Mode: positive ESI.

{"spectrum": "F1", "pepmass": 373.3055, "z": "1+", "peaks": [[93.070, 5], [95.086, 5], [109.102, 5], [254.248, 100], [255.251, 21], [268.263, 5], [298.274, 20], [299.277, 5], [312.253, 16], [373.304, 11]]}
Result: Likely formula C20H40N2O4 ([M+H]+, ion C20H41N2O4+). A better scan would help confirm this. Estimated probability 0.90. RT = 4.8 min.
Chance of each structure for C20H40N2O4 [M+H]+: CCCCCCCCCCCCCC(=O)NCCN(CCO)CC(=O)O, p=41% | none of these, p=59%
Peak assignments: 373.304 C20H41N2O4+ (precursor) | 312.253 C18H34NO3+ loss of C2H7NO | 298.274 C18H36NO2+ loss of C2H5NO2 | 268.263 C17H34NO+ loss of C3H7NO3 | 254.248 C16H32NO+ loss of C4H9NO3 | 109.102 C8H13+ | 95.086 C7H11+ | 93.070 C7H9+

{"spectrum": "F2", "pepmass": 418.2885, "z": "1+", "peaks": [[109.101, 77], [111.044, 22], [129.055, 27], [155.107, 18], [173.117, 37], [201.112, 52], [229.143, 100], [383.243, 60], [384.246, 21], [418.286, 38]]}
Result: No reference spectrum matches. No confident formula. Fragments with one fitting formula: 129.055 C6H9O3+, 111.044 C6H7O2+, 109.101 C8H13+. RT = 4.8 min

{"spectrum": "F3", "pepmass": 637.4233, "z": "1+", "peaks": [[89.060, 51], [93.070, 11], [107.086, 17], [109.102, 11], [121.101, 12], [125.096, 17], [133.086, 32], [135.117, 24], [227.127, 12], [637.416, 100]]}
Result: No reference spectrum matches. No confident formula. Fragments with one fitting formula: 135.117 C10H15+, 125.096 C8H13O+, 121.101 C9H13+, 109.102 C8H13+, 107.086 C8H11+, 93.070 C7H9+, 89.060 C4H9O2+. RT = 4.9 min

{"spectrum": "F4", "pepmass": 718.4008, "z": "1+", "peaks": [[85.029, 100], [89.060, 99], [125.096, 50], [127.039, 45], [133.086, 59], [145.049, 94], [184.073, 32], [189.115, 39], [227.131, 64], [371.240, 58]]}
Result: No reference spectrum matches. No confident formula. Fragments with one fitting formula: 127.039 C6H7O3+, 125.096 C8H13O+, 89.060 C4H9O2+, 85.029 C4H5O2+. RT = 4.9 min

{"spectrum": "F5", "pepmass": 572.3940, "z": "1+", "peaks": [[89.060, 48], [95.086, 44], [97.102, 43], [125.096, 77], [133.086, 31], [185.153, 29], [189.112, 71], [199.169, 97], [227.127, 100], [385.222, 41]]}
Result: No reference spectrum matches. No confident formula. Fragments with one fitting formula: 125.096 C8H13O+, 97.102 C7H13+, 95.086 C7H11+, 89.060 C4H9O2+. RT = 4.9 min

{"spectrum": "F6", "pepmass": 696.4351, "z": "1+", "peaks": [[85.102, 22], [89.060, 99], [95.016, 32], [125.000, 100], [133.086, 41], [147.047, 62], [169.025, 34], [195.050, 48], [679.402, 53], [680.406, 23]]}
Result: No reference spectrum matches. No confident formula. Fragments with one fitting formula: 169.025 C6H5N2O4+, 89.060 C4H9O2+, 85.102 C6H13+. RT = 5.0 min

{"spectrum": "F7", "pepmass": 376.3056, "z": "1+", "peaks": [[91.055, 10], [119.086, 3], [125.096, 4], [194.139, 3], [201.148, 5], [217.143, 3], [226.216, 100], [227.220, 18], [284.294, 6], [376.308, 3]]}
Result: Likely CCCCCCCCCCCC(=O)NCCOCCOCCOCCO or a close isomer (C20H41NO5, [M+H]+). Class: Carboxylic acids and derivatives. Estimated probability 0.76. RT = 5.0 min.
Chance of each structure for C20H41NO5 [M+H]+: CCCCCCCCCCCC(=O)NCCOCCOCCOCCO, p=76% | none of these, p=24%
Peak assignments: 376.308 C20H42NO5+ (precursor) | 284.294 C18H38NO+ loss of C2H4O4 | 226.216 C14H28NO+ loss of C6H14O4 | 201.148 C11H21O3+ loss of C9H21NO2 | 125.096 C8H13O+ | 91.055 C7H7+

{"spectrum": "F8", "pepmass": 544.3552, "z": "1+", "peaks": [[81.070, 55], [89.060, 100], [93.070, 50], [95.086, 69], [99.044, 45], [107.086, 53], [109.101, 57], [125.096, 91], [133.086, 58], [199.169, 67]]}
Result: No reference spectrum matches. No confident formula. Fragments with one fitting formula: 125.096 C8H13O+, 109.101 C8H13+, 107.086 C8H11+, 99.044 C5H7O2+, 95.086 C7H11+, 93.070 C7H9+, 89.060 C4H9O2+, 81.070 C6H9+. RT = 5.0 min

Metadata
Source given for the study: environmental samples
Acquired on: Q-Exactive
Preparation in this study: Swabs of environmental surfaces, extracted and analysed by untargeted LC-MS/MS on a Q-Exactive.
This injection: setting: human habitat; material: environmental swab
Project: MS Human Habitat Group 2
Keywords: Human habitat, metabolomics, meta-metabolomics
